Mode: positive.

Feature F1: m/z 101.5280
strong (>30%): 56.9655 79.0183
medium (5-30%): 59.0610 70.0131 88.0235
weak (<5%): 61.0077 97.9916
No confident match or formula. Elutes at 389 s.

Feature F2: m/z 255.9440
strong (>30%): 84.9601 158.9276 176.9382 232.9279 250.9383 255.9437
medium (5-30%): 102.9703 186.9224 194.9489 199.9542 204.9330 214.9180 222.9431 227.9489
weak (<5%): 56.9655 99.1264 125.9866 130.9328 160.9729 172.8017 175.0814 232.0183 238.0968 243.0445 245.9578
Reads as inorganic or metal-containing ion. (p = 0.80). Elutes at 392 s.

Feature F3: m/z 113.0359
strong (>30%): 69.0341 70.0293 [C3H4NO+ (loss of HNCO)] 113.0347 [C4H5N2O2+ (precursor)]
medium (5-30%): 96.0083 [C4H2NO2+ (loss of NH3)]
weak (<5%): 67.0547 68.0501 71.0691 71.0726 79.9497 86.0603 90.0010 95.0245
[M+H]+ of C4H4N2O2; best candidate, uncertain: Uracil, O=c1cc[nH]c(=O)[nH]1. (p = 0.52). Elutes at 386 s.
Ranked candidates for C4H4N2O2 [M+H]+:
- Uracil, O=c1cc[nH]c(=O)[nH]1, p=0.52
- not listed, p=0.48

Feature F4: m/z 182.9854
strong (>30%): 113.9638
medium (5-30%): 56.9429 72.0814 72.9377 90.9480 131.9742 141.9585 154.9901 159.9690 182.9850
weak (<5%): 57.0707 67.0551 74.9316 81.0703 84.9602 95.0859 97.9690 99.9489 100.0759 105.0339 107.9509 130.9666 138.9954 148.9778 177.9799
Reads as inorganic or metal-containing ion. (p = 0.80). Elutes at 377 s.

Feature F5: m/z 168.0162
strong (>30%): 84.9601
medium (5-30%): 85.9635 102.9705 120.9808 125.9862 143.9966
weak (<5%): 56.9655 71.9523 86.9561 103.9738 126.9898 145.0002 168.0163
Reads as inorganic or metal-containing ion. (p = 0.80). Elutes at 388 s.

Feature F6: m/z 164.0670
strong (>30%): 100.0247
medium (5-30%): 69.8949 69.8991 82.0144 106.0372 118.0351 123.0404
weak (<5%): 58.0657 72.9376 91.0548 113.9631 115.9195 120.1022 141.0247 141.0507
Probably not a sample metabolite as such: magnesium adduct ion, MgC6H10N3O+. (p = 0.56). Elutes at 390 s.

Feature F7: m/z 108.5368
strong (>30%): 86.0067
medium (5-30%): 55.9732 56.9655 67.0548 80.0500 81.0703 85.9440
Unknown. Elutes at 377 s.

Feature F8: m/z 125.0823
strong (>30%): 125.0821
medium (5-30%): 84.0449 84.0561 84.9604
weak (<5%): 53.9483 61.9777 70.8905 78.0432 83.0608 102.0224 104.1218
Composition C5H9N4+; not identified further. Elutes at 379 s.

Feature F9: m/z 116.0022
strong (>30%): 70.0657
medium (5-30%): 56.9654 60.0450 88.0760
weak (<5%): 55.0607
Unknown. Elutes at 379 s.

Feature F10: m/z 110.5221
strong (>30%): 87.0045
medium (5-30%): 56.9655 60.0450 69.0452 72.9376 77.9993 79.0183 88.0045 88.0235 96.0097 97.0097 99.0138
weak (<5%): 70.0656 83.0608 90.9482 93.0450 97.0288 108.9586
No confident match or formula. Elutes at 383 s.

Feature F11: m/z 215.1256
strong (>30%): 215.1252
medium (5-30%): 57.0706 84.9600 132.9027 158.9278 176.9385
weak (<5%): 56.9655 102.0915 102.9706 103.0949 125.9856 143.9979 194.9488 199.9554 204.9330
Reads as inorganic or metal-containing ion. A better scan would help confirm this. (p = 0.78). Elutes at 383 s.

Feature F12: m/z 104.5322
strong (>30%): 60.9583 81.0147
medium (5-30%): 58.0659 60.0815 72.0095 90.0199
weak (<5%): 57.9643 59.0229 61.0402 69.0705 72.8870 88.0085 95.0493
Unknown. Elutes at 392 s.

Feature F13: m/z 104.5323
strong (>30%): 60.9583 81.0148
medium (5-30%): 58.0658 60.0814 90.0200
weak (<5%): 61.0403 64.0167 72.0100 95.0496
Not annotated. Elutes at 381 s.

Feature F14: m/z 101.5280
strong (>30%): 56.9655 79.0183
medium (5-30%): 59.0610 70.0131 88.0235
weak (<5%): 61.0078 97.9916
Not annotated. Elutes at 378 s.

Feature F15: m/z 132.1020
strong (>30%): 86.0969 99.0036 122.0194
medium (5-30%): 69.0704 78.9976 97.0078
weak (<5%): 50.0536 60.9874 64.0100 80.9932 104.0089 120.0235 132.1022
Composition C6H14NO2+; not identified further. Some main peaks are unassigned, so the spectrum may be mixed. Elutes at 389 s.

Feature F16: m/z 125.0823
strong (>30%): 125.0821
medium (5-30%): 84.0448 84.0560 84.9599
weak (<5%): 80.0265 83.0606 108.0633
Low-mass fragments fit 84.0448 C4H6NO+, 83.0606 C4H7N2+. Commonly read as 84.0448 (glutamate or glutamine fragment), though other structures fit. Elutes at 390 s.

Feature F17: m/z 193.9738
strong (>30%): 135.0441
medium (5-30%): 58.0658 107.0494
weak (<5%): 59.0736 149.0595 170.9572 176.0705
No annotation. Elutes at 383 s.

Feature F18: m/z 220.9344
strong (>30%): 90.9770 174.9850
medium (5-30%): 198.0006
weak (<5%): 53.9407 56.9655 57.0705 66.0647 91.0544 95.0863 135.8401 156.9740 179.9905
Reads as inorganic or metal-containing ion. A better scan would help confirm this. (p = 0.78). Elutes at 379 s.

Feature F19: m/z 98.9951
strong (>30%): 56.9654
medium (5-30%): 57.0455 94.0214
Reads as inorganic or metal-containing ion. A better scan would help confirm this. (p = 0.78). Elutes at 388 s.

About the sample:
Instrument: Q Exactive Plus
Preparation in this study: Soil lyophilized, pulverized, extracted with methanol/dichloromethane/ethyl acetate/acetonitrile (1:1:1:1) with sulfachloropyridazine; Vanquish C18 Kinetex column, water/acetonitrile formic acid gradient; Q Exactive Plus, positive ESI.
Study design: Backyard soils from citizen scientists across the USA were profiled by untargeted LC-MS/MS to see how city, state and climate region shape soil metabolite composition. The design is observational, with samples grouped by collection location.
This injection: state: PA; material: backyard soil; setting: city: Collegeville; method: C18 reverse phase, positive mode, Q Exactive Plus; extract: methanol/dichloromethane/ethyl acetate/acetonitrile 1:1:1:1
Data set: Universtiy of Oklahoma USA soils 2019
Repository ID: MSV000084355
